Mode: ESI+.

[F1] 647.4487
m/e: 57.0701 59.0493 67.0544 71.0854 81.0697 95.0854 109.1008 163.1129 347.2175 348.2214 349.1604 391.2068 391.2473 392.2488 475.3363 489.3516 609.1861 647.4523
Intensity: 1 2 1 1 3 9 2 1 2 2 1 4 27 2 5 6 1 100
Ion formula probably C36H64NaO8+. Elutes at 584 s.
Fragment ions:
- 57.0701: C4H9+
- 59.0493: C3H7O+
- 67.0544: C5H7+
- 71.0854: C5H11+
- 81.0697: C6H9+
- 95.0854: C7H11+
- 109.1008: C8H13+
- 391.2473: C23H35O5+
- 647.4523: C36H64NaO8+ (precursor)

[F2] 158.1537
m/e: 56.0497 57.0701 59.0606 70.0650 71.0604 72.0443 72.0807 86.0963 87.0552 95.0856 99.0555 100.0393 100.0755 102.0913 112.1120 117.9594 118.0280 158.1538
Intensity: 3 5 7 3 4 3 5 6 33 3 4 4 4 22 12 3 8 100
Likely formula C9H19NO ([M+H]+, ion C9H20NO+). Elutes at 584 s.

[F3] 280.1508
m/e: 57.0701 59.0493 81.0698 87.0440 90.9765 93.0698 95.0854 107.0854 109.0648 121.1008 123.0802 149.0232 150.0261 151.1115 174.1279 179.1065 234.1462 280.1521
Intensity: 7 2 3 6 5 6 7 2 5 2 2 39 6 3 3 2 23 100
Neutral losses: CH2O2 to 234.1462. Fragments with one fitting formula: 151.1115 C10H15O+, 109.0648 C7H9O+, 107.0854 C8H11+, 95.0854 C7H11+, 93.0698 C7H9+, 87.0440 C4H7O2+, 81.0698 C6H9+, 59.0493 C3H7O+, 57.0701 C4H9+. Formula: undetermined. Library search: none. Elutes at 586 s.

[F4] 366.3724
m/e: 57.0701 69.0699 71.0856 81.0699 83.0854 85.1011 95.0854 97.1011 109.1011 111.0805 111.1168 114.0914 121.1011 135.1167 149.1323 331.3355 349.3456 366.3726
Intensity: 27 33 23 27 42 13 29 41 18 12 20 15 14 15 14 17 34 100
Likely formula C24H47NO ([M+H]+, ion C24H48NO+). Likely class: Fatty Acyls. Elutes at 586 s.
Fragment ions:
- 57.0701: C4H9+
- 69.0699: C5H9+
- 71.0856: C5H11+
- 81.0699: C6H9+
- 83.0854: C6H11+
- 85.1011: C6H13+
- 95.0854: C7H11+
- 97.1011: C7H13+
- 109.1011: C8H13+
- 111.0805: C7H11O+
- 111.1168: C8H15+
- 114.0914: C6H12NO+
- 135.1167: C10H15+
- 149.1323: C11H17+
- 331.3355: C24H43+ (loss of H2O + NH3)
- 349.3456: C24H45O+ (loss of NH3)
- 366.3726: C24H48NO+ (precursor)

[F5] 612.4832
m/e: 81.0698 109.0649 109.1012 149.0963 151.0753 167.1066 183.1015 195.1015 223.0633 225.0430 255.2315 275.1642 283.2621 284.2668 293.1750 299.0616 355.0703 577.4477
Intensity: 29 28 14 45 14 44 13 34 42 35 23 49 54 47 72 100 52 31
Likely formula C35H62O7 ([M+NH4]+, ion C35H66NO7+). A better scan would help confirm this. Elutes at 587 s.
Fragment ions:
- 81.0698: C6H9+
- 109.0649: C7H9O+
- 109.1012: C8H13+
- 149.0963: C10H13O+
- 151.0753: C9H11O2+
- 167.1066: C10H15O2+
- 183.1015: C10H15O3+
- 195.1015: C11H15O3+
- 255.2315: C16H31O2+
- 275.1642: C17H23O3+
- 283.2621: C18H35O2+
- 293.1750: C17H25O4+
- 577.4477: C35H61O6+ (loss of H2O + NH3)

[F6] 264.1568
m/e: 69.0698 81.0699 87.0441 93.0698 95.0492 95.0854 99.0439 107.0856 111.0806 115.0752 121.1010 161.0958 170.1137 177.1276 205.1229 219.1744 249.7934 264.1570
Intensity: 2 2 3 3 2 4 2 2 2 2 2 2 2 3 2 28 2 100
Likely siloxane background ion. A better scan would help confirm this. Elutes at 593 s.

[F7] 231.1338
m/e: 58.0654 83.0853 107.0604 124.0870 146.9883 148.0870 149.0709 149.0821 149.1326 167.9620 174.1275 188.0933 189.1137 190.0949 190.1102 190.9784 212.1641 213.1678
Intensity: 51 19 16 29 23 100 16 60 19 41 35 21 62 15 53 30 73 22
Fragments with one fitting formula: 149.1326 C11H17+, 149.0821 C7H9N4+, 148.0870 C8H10N3+, 124.0870 C6H10N3+, 83.0853 C6H11+, 58.0654 C3H8N+. Formula: undetermined. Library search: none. Elutes at 594 s.

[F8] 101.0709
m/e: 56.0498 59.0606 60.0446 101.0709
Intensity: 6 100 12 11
Likely formula C4H8N2O ([M+H]+, ion C4H9N2O+). Elutes at 596 s.
Fragment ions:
- 56.0498: C3H6N+ (loss of CH3NO)
- 59.0606: C2H7N2+ (loss of C2H2O)
- 60.0446: C2H6NO+ (loss of C2H3N)
- 101.0709: C4H9N2O+ (precursor)

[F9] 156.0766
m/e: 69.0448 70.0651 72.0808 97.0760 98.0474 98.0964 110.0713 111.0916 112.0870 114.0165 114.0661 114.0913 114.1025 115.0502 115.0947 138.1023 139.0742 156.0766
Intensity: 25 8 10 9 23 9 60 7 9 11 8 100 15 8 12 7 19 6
Composition C6H10N3O2+; not identified further. Elutes at 597 s.

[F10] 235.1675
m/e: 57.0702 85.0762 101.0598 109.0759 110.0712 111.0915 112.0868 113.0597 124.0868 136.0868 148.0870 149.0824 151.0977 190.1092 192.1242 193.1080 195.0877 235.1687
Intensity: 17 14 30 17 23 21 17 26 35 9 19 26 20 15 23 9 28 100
Neutral losses: C2H7N to 190.1092. Fragments with one fitting formula: 151.0977 C7H11N4+, 149.0824 C7H9N4+, 148.0870 C8H10N3+, 136.0868 C7H10N3+, 124.0868 C6H10N3+, 113.0597 C6H9O2+, 112.0868 C5H10N3+, 110.0712 C5H8N3+, 101.0598 C5H9O2+, 85.0762 C4H9N2+, 57.0702 C4H9+. Formula: undetermined. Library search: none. Elutes at 597 s.

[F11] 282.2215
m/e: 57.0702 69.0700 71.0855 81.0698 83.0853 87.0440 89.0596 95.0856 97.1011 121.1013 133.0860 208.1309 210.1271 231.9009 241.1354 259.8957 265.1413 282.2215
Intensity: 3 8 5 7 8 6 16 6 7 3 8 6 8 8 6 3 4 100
Ion formula probably C20H28N+. The call may need more than this one scan. Elutes at 597 s.

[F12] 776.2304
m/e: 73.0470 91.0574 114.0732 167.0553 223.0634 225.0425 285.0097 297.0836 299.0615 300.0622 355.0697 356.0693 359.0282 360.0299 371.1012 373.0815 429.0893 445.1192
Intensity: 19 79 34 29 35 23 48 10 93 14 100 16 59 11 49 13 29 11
Likely siloxane background ion. Elutes at 598 s.

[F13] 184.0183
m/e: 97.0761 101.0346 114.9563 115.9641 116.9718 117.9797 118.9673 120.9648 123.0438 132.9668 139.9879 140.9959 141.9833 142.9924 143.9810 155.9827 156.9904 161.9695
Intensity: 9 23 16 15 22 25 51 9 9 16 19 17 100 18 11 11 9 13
Likely inorganic or metal-containing ion. A better scan would help confirm this. Elutes at 599 s.

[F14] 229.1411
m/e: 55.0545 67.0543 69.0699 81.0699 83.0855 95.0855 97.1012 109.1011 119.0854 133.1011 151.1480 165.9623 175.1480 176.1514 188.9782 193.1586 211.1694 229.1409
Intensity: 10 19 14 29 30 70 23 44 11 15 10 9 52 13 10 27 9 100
Likely formula C10H22O4 ([M+Na]+, ion C10H22NaO4+). Likely class: Organooxygen compounds. Another ion of the same compound would help confirm this. Elutes at 600 s.
Fragment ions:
- 55.0545: C4H7+
- 67.0543: C5H7+
- 69.0699: C5H9+
- 81.0699: C6H9+
- 83.0855: C6H11+
- 95.0855: C7H11+
- 97.1012: C7H13+
- 109.1011: C8H13+
- 119.0854: C9H11+
- 133.1011: C10H13+ (loss of H9NaO4)
- 229.1409: C10H22NaO4+ (precursor)

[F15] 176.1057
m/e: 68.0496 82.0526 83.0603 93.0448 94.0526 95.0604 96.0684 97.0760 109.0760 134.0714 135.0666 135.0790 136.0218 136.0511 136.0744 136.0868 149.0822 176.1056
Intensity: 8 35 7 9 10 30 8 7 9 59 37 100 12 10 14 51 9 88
Fragments with one fitting formula: 149.0822 C7H9N4+, 136.0868 C7H10N3+, 135.0666 C6H7N4+, 134.0714 C7H8N3+, 109.0760 C6H9N2+, 68.0496 C4H6N+. Formula: undetermined. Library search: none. Elutes at 604 s.

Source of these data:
Acquired on: Q Exactive
Study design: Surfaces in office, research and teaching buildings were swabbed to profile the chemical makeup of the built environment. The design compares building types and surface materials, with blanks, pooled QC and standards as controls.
Method: C18 positive ESI Q Exactive Plus
Run type: blank
Project: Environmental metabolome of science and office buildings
